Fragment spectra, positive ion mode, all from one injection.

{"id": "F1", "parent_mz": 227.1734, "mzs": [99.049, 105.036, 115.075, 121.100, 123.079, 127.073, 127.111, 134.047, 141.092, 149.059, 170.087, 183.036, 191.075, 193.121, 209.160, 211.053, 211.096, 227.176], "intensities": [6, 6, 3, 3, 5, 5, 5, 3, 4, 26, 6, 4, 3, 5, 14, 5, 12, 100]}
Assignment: Ion formula probably C12H23N2O2+. This scan alone may not settle the call. Elutes at 93 s.

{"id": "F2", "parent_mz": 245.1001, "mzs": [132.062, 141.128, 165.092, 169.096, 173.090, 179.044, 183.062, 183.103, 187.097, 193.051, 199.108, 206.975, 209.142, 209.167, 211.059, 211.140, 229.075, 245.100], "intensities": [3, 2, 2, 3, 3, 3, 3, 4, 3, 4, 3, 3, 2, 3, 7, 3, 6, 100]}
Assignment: No annotation. Elutes at 96 s.

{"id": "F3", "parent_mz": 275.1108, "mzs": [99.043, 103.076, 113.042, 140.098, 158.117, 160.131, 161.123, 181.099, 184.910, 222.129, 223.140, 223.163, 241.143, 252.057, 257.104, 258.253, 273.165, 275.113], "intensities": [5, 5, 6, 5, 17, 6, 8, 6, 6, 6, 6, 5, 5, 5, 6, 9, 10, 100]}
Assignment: Fragments with one fitting formula: 103.076 C5H11O2+. Elutes at 96 s.

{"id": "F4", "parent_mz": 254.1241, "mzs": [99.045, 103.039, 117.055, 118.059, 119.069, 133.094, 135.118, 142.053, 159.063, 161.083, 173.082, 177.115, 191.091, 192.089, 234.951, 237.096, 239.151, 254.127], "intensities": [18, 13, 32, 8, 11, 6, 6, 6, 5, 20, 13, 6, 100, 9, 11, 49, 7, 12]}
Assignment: Ion formula probably C10H16N5O3+. Elutes at 99 s.

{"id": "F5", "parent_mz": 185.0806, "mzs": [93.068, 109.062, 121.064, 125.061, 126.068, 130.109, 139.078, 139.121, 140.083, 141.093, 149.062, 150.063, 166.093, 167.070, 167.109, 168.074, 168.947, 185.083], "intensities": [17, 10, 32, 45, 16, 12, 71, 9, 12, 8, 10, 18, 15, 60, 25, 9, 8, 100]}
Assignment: Precursor loses H2O to 167.070, C2H4O2 to 125.061, CH2O2 + H2O to 121.064. Fragments with one fitting formula: 125.061 C7H9O2+. Elutes at 100 s.

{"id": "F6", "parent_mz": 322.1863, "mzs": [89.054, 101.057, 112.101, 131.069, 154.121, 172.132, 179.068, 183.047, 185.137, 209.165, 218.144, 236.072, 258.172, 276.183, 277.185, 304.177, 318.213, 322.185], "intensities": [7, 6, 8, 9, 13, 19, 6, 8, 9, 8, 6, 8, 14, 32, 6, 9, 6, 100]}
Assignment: Precursor loses H2O to 304.177, CH2O2 + H2O to 258.172. Elutes at 103 s.

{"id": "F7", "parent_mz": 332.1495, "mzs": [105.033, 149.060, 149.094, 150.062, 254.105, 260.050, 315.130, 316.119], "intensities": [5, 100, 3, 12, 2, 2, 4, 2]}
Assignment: [M+NH4]+ of C18H18O5; best candidate, uncertain: Diethylene glycol dibenzoate, O=C(OCCOCCOC(=O)c1ccccc1)c1ccccc1. This spectrum alone may not be enough to confirm it. Elutes at 104 s.
Peak assignments: 105.033 C7H5O+ | 149.060 C9H9O2+
Candidates for C18H18O5 [M+NH4]+, with the chance of each: Diethylene glycol dibenzoate, O=C(OCCOCCOC(=O)c1ccccc1)c1ccccc1 0.54 | not listed 0.46

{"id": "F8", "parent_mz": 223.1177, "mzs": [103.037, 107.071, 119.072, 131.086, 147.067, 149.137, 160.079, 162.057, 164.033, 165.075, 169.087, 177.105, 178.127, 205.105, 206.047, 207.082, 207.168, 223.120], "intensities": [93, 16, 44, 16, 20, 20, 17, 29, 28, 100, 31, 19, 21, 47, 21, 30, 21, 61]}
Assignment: Precursor loses 3 H2O to 169.087. Fragments with one fitting formula: 131.086 C10H11+, 107.071 C4H11O3+. Elutes at 105 s.

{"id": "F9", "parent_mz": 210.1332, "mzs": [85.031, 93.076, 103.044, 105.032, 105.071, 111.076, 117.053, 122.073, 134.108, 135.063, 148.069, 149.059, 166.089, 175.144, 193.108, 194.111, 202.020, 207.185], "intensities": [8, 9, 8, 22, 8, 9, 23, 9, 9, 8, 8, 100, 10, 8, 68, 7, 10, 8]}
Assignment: Ion formula probably C8H20NO5+. This spectrum alone may not be enough to confirm it. Some main peaks are unassigned, so the spectrum may be mixed. Elutes at 105 s.

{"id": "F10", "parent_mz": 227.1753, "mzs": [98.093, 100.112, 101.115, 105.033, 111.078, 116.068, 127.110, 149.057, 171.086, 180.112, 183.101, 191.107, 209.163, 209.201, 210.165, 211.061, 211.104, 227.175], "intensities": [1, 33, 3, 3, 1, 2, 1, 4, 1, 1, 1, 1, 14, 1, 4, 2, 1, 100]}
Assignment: Ion C12H23N2O2+, likely [M+H]+ of C12H22N2O2; structure open. Elutes at 107 s.
Peak assignments: 100.112 C6H14N+ | 105.033 C7H5O+ | 209.163 C12H21N2O+ (H2O lost) | 227.175 precursor

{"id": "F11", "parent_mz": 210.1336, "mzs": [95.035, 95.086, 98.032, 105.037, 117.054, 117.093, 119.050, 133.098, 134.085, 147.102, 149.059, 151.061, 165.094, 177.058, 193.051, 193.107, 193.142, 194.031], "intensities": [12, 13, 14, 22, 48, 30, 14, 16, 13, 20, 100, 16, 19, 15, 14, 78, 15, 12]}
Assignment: Ion formula probably C8H20NO5+. This spectrum alone may not be enough to confirm it. Some main peaks are unassigned, so the spectrum may be mixed. Elutes at 107 s.

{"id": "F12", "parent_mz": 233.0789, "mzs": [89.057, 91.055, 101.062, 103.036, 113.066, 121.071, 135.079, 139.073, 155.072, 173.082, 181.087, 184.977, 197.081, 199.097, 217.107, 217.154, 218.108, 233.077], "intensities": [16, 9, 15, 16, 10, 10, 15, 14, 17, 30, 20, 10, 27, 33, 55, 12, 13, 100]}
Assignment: Ion formula probably C11H14NaO4+. This spectrum alone may not be enough to confirm it. Elutes at 121 s.

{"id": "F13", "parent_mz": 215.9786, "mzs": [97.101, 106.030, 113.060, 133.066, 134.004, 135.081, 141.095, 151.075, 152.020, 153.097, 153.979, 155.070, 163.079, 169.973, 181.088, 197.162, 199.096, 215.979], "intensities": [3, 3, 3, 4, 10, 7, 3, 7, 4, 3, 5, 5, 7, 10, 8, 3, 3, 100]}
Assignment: Ion C7H6NO3S2+, likely [M+H]+ of C7H5NO3S2; structure open. Elutes at 127 s.

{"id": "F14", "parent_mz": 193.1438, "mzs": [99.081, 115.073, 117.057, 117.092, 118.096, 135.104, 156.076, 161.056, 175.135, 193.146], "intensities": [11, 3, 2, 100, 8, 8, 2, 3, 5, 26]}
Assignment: Ion formula probably C9H21O4+. This scan alone may not settle the call. Elutes at 136 s.
Peak assignments: 99.081 C6H11O+ (C3H10O3 lost) | 117.092 C6H13O2+ (C3H8O2 lost)

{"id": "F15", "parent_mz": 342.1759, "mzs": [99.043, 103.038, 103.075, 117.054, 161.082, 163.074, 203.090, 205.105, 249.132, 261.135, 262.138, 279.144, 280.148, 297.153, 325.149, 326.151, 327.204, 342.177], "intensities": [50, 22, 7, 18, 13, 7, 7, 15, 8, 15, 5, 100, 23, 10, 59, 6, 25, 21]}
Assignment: Ion C13H28NO9+, likely [M+NH4]+ of C13H24O9; structure open. Elutes at 140 s.
Peak assignments: 99.043 C5H7O2+ | 103.038 C4H7O3+ | 103.075 C5H11O2+ | 117.054 C5H9O3+ | 163.074 C10H11O2+ | 249.132 C11H21O6+ (C2H7NO3 lost) | 261.135 C12H21O6+ (CH7NO3 lost) | 279.144 C12H23O7+ (CH5NO2 lost) | 297.153 C12H25O8+ (CH3NO lost) | 325.149 C13H25O9+ (NH3 lost)

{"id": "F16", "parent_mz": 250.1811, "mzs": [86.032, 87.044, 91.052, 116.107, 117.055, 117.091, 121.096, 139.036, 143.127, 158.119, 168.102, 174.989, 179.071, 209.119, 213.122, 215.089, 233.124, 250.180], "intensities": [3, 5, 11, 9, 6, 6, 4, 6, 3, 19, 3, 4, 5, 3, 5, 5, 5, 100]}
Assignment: Ion formula probably C15H24NO2+. Elutes at 144 s.

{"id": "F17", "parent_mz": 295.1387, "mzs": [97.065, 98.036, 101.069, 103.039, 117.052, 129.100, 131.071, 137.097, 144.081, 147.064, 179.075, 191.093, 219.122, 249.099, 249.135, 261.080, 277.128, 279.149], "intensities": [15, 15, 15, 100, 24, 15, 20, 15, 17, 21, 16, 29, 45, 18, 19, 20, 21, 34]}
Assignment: Precursor loses H2O to 277.128. Fragments with one fitting formula: 103.039 C4H7O3+. Elutes at 147 s.

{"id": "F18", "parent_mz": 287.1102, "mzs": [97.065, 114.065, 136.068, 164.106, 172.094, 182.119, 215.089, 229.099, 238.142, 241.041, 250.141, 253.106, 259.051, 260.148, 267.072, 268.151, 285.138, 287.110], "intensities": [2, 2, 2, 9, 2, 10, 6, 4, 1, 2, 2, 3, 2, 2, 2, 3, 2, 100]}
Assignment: Fragments with one fitting formula: 114.065 C4H8N3O+, 97.065 C6H9O+. Elutes at 155 s.

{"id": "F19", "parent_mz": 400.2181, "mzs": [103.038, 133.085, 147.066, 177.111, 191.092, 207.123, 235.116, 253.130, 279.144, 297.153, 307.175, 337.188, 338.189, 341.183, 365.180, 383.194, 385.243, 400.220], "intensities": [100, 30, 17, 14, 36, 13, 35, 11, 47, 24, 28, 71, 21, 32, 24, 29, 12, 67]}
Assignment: Ion formula probably C16H34NO10+. Elutes at 164 s.
Peak assignments: 103.038 C4H7O3+ | 133.085 C6H13O3+ | 147.066 C6H11O4+ | 177.111 C8H17O4+ | 191.092 C8H15O5+ | 207.123 C9H19O5+ | 235.116 C10H19O6+ | 253.130 C13H19NO4+• | 279.144 C12H23O7+ | 297.153 C12H25O8+ | 307.175 C14H27O7+ (C2H7NO3 lost) | 337.188 C15H29O8+ (CH5NO2 lost) | 365.180 C16H29O9+ (H2O + NH3 lost) | 400.220 precursor

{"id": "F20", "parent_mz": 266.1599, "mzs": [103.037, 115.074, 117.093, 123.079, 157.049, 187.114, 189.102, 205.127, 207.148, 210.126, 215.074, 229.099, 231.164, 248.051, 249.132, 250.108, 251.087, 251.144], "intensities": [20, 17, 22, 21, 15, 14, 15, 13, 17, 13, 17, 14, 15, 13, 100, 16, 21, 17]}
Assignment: Precursor loses NH3 to 249.132. Elutes at 168 s.

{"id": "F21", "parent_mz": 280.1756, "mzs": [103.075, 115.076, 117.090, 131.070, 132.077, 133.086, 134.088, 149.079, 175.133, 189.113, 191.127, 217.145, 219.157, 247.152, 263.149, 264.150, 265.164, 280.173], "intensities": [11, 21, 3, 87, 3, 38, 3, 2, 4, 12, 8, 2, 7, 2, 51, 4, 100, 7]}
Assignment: Ion C12H26NO6+, likely [M+NH4]+ of C12H22O6; structure open. Elutes at 175 s.
Peak assignments: 103.075 C5H11O2+ | 115.076 C6H11O2+ | 131.070 C6H11O3+ | 133.086 C6H13O3+ | 189.113 C9H17O4+ (C3H9NO2 lost) | 191.127 C9H19O4+ (C3H7NO2 lost) | 263.149 C12H23O6+ (NH3 lost) | 280.173 precursor

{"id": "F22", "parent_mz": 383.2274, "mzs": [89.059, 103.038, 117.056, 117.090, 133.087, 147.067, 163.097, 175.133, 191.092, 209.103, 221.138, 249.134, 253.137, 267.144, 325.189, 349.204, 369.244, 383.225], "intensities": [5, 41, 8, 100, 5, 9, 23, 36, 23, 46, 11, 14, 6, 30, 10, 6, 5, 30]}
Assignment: Fragments with one fitting formula: 103.038 C4H7O3+, 89.059 C4H9O2+. Elutes at 188 s.

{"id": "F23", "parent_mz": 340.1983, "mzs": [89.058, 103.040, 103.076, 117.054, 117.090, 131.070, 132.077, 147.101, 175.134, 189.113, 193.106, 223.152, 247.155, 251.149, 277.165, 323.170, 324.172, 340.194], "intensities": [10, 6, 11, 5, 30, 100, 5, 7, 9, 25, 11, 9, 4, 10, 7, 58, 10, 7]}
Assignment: Ion formula probably C14H30NO8+. This ion alone may not settle the call. Elutes at 194 s.
Peak assignments: 103.040 C4H7O3+ | 103.076 C5H11O2+ | 117.054 C5H9O3+ | 117.090 C6H13O2+ | 131.070 C6H11O3+ | 147.101 C7H15O3+ | 189.113 C9H17O4+ | 193.106 C8H17O5+ | 223.152 C10H23O5+ | 247.155 C12H23O5+ (C2H7NO3 lost) | 251.149 C11H23O6+ (C3H7NO2 lost) | 277.165 C13H25O6+ (CH5NO2 lost) | 323.170 C14H27O8+ (NH3 lost) | 340.194 precursor

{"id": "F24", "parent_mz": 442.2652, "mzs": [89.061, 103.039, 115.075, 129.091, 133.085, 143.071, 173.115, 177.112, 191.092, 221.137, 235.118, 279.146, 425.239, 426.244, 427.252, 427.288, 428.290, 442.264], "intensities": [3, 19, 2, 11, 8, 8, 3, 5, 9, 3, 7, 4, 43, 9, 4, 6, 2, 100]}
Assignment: Ranked ion formulas (unconfirmed): C19H40NO10+ (82% of fragment height). The first would be C19H36O10 as [M+NH4]+. Assuming C19H40NO10+: fragments: 425.239 C19H37O10+, 235.118 C10H19O6+, 221.137 C10H21O5+, 191.092 C8H15O5+, 177.112 C8H17O4+, 143.071 C7H11O3+, 133.085 C6H13O3+, 129.091 C7H13O2+, 115.075 C6H11O2+, 103.039 C4H7O3+, 89.061 C4H9O2+. Precursor loses NH3 to 425.239. Elutes at 203 s.

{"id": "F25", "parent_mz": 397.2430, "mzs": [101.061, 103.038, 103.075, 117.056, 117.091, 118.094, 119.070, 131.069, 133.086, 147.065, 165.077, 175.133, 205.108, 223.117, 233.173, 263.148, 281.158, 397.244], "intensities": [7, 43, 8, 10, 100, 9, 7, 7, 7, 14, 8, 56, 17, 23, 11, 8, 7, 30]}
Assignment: Ion C18H37O9+, likely [M+H]+ of C18H36O9; structure open. Elutes at 205 s.
Peak assignments: 101.061 C5H9O2+ | 103.038 C4H7O3+ | 103.075 C5H11O2+ | 117.091 C6H13O2+ | 119.070 C5H11O3+ | 131.069 C6H11O3+ | 133.086 C6H13O3+ | 147.065 C6H11O4+ | 205.108 C9H17O5+ | 223.117 C9H19O6+ | 233.173 C12H25O4+ | 263.148 C12H23O6+ | 281.158 C12H25O7+ | 397.244 precursor

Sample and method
Mass spectrometer: maXis
Study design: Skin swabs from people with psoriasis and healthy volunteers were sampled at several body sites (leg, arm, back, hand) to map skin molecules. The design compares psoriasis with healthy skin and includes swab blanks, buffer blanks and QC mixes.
Run type: blank
Project: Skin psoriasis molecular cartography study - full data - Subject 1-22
Tags: Skin, Psoriasis
